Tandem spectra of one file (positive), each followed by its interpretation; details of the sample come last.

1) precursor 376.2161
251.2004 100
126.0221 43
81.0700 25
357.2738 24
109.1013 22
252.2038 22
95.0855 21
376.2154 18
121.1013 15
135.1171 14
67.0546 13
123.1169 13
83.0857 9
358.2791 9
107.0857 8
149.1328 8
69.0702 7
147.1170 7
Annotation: A weak lead: FA 16:2;O amide of taurine, C18H33NO5S, [M+H]+. Confidence 0.62. Eluted at 268 s.
Peak assignments: 67.0546: C5H7+ | 69.0702: C5H9+ | 81.0700: C6H9+ | 83.0857: C6H11+ | 95.0855: C7H11+ | 107.0857: C8H11+ | 109.1013: C8H13+ | 121.1013: C9H13+ | 123.1169: C9H15+ | 126.0221: C2H8NO3S+ | 135.1171: C10H15+ | 147.1170: C11H15+ | 149.1328: C11H17+ | 251.2004: C16H27O2+ (loss of C2H7NO3S) | 376.2154: precursor

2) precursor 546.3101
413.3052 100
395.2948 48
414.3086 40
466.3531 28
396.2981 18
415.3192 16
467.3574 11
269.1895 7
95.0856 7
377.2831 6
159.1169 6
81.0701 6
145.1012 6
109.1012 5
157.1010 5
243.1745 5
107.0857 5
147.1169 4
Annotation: Tentative composition C27H48NO8S+. This scan alone may not settle the call. Eluted at 268 s.

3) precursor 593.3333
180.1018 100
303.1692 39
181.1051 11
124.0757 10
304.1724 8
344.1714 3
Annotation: Tentatively Urobilinogen, CCC1=C(C)C(Cc2[nH]c(Cc3[nH]c(CC4NC(=O)C(C)=C4CC)c(C)c3CCC(=O)O)c(CCC(=O)O)c2C)NC1=O (C33H44N4O6, [M+H]+). Class: Tetrapyrroles and derivatives. Confidence 0.65. Eluted at 270 s.
Chance of each structure for C33H44N4O6 [M+H]+: Urobilinogen, CCC1=C(C)C(Cc2[nH]c(Cc3[nH]c(CC4NC(=O)C(C)=C4CC)c(C)c3CCC(=O)O)c(CCC(=O)O)c2C)NC1=O, p=0.65 | CCC1=C(C)C(Cc2[nH]c(Cc3[nH]c(CC4NC(=O)C(CC)=C4C)c(C)c3CCC(=O)O)c(CCC(=O)O)c2C)NC1=O, p=0.06 | not listed, p=0.29
Peak assignments: 124.0757: C7H10NO+ | 180.1018: C10H14NO2+ | 303.1692: C17H23N2O3+

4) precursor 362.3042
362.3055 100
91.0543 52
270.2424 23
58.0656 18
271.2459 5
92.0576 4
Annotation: Likely C[N+](C)(CCCCCCCCCCCCCC(=O)O)Cc1ccccc1 or a close isomer (C23H40NO2, [M]+). Class: Benzene and substituted derivatives. Confidence 0.77. Eluted at 263 s.
Chance of each structure for C23H40NO2 [M]+: C[N+](C)(CCCCCCCCCCCCCC(=O)O)Cc1ccccc1, p=0.77 | not listed, p=0.23
Peak assignments: 58.0656: C3H8N+ | 91.0543: C7H7+ | 270.2424: C16H32NO2+ (loss of C7H8) | 362.3055: precursor

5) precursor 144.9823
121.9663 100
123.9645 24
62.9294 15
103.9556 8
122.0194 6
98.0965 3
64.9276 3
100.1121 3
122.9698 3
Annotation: Reads as inorganic or metal-containing ion. Confidence 0.80. Eluted at 269 s.

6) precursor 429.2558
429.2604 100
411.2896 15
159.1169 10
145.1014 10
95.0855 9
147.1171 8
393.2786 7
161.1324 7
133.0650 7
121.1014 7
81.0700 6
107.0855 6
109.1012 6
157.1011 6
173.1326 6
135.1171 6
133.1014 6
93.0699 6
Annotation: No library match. Formula: undetermined. Neutral losses: HCl to 393.2786. By mass alone: 173.1326 C13H17+, 161.1324 C12H17+, 159.1169 C12H15+, 157.1011 C12H13+, 147.1171 C11H15+, 145.1014 C11H13+, 135.1171 C10H15+, 133.1014 C10H13+, 121.1014 C9H13+, 109.1012 C8H13+, 107.0855 C8H11+, 95.0855 C7H11+, 93.0699 C7H9+, 81.0700 C6H9+. Eluted at 256 s.

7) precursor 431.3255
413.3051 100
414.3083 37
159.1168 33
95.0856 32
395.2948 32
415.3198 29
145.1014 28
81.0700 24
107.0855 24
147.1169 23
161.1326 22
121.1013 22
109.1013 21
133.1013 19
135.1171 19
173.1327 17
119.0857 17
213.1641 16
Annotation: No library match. Formula: undetermined. By mass alone: 173.1327 C13H17+, 161.1326 C12H17+, 159.1168 C12H15+, 147.1169 C11H15+, 145.1014 C11H13+, 135.1171 C10H15+, 133.1013 C10H13+, 121.1013 C9H13+, 119.0857 C9H11+, 109.1013 C8H13+, 107.0855 C8H11+, 95.0856 C7H11+, 81.0700 C6H9+. Eluted at 268 s.

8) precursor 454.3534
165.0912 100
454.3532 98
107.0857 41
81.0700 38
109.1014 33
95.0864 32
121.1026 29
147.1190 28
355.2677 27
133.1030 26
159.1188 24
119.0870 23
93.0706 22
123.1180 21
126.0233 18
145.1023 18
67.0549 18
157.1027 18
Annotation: C26H48NO5+; most likely C26H44O5 as [M+NH4]+. No structure assigned. Confidence 0.88. Eluted at 259 s.
Peak assignments: 67.0549: C5H7+ | 81.0700: C6H9+ | 93.0706: C7H9+ | 95.0864: C7H11+ | 107.0857: C8H11+ | 109.1014: C8H13+ | 123.1180: C9H15+ | 145.1023: C11H13+ | 165.0912: C10H13O2+ | 454.3532: precursor

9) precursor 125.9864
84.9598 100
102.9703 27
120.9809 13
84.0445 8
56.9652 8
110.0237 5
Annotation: Probably not a sample metabolite as such: calcium adduct ion, CaC3H4NO2+. Confidence 0.65. Eluted at 269 s.

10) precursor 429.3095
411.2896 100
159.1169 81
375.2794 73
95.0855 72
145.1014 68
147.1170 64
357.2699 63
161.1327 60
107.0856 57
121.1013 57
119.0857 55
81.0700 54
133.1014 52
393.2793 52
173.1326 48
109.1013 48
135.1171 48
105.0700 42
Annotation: Tentative composition C21H41N4O5+. This spectrum alone may not be enough to confirm it. Confidence 0.61. Eluted at 258 s.
Peak assignments: 81.0700: C6H9+ | 95.0855: C7H11+ | 105.0700: C8H9+ | 107.0856: C8H11+ | 109.1013: C8H13+ | 119.0857: C9H11+ | 121.1013: C9H13+ | 133.1014: C10H13+ | 135.1171: C10H15+ | 145.1014: C11H13+ | 147.1170: C11H15+ | 159.1169: C12H15+ | 161.1327: C12H17+ | 173.1326: C13H17+

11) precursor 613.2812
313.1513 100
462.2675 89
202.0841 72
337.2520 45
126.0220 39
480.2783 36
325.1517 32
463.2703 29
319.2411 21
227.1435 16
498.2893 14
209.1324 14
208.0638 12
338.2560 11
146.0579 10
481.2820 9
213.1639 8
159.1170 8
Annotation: Tentatively 3-Sulfocholyltaurine, CC(CCC(=O)NCCS(=O)(=O)O)C1CCC2C3C(O)CC4CC(OS(=O)(=O)O)CCC4(C)C3CC(O)C12C or a related isomer (C26H45NO10S2, [M+NH4]+). Class: Steroids and steroid derivatives. Confidence 0.51. Eluted at 268 s.
Chance of each structure for C26H45NO10S2 [M+NH4]+: 3-Sulfocholyltaurine, CC(CCC(=O)NCCS(=O)(=O)O)C1CCC2C3C(O)CC4CC(OS(=O)(=O)O)CCC4(C)C3CC(O)C12C, p=0.16 | CC(CCC(=O)NCCS(=O)(=O)O)C1CCC2C3C(OS(=O)(=O)O)CC4CC(O)CCC4(C)C3CC(O)C12C, p=0.04 | not listed, p=0.80
Peak assignments: 126.0220: C2H8NO3S+ | 159.1170: C12H15+ | 208.0638: C7H14NO4S+ | 213.1639: C16H21+ | 227.1435: C16H19O+ | 462.2675: C22H40NO9+ (loss of C4H9NOS2) | 498.2893: C23H48NO6S2+ (loss of C3HNO4)

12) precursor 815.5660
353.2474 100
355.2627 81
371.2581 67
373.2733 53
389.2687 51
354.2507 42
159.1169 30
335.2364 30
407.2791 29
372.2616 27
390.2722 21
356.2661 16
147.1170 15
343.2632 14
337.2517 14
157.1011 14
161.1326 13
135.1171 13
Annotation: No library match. Formula: undetermined. By mass alone: 161.1326 C12H17+, 159.1169 C12H15+, 157.1011 C12H13+, 147.1170 C11H15+, 135.1171 C10H15+. Eluted at 255 s.

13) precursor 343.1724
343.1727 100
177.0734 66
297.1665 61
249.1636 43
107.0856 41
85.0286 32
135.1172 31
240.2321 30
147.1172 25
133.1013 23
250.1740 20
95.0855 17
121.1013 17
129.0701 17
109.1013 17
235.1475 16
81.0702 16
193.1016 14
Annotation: Tentative composition C21H27O2S+. Confidence 0.58. Eluted at 262 s.
Peak assignments: 81.0702: C6H9+ | 85.0286: C4H5O2+ | 95.0855: C7H11+ | 107.0856: C8H11+ | 109.1013: C8H13+ | 121.1013: C9H13+ | 129.0701: C10H9+ | 133.1013: C10H13+ | 135.1172: C10H15+ | 147.1172: C11H15+ (loss of C10H12O2S) | 177.0734: C11H13S+ (loss of C10H14O2) | 193.1016: C15H13+ (loss of C6H14O2S) | 235.1475: C18H19+ (loss of C3H8O2S) | 249.1636: C19H21+ (loss of C2H6O2S) | 297.1665: C20H25S+ (loss of CH2O2) | 343.1727: precursor

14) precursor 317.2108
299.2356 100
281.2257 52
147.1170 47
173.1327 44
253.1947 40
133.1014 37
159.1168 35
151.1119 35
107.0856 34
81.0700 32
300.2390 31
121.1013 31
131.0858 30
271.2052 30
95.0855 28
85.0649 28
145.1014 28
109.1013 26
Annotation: The ion is C20H29O3+. Confidence 1.00. Eluted at 256 s.
Chance of each structure for C20H28O3 [M+H]+: CC(C)(O)c1ccc2c(c1)CCC1C(C)(C(=O)O)CCCC21C, p=0.30 | Gibberellin A12 aldehyde, C=C1CC23CC1CCC2C1(C)CCCC(C)(C(=O)O)C1C3C=O, p=0.08 | C=C1CCC2C(C)(C(=O)O)CCCC2(C)C1CCc1ccoc1, p=0.05 | not listed, p=0.57
Peak assignments: 81.0700: C6H9+ | 85.0649: C5H9O+ | 95.0855: C7H11+ | 107.0856: C8H11+ | 109.1013: C8H13+ | 121.1013: C9H13+ (loss of C11H16O3) | 131.0858: C10H11+ (loss of C10H18O3) | 133.1014: C10H13+ (loss of C10H16O3) | 145.1014: C11H13+ (loss of C9H16O3) | 147.1170: C11H15+ (loss of C9H14O3) | 151.1119: C10H15O+ (loss of C10H14O2) | 159.1168: C12H15+ (loss of C8H14O3) | 173.1327: C13H17+ (loss of C7H12O3) | 253.1947: C19H25+ (loss of CH2O2 + H2O) | 271.2052: C19H27O+ (loss of CH2O2)

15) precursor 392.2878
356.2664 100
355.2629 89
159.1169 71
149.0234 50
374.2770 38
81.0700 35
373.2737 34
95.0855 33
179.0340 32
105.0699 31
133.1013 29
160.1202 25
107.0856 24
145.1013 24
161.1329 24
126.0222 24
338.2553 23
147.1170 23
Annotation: C24H39O4+; most likely C24H38O4 as [M+H]+. No structure assigned. The selected precursor is its M+1 isotope peak. Confidence 0.76. Eluted at 255 s.

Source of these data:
Source: Mus musculus
Mass spectrometer: Q-Exactive
Preparation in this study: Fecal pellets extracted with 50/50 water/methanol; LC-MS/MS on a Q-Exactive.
Sample: material: feces; time: collection 3; latitude and longitude as deposited: 32.84 N, 117.26 W; dose: 6 weeks; extract: 50/50 water/methanol; genotype: LDLR knockout; setting: On counter; treatment: room air control; medium: high-fat diet; cage: 7
Study: Mouse Fecal Metabolites
Tags: Mouse, Fecal, Feces
MassIVE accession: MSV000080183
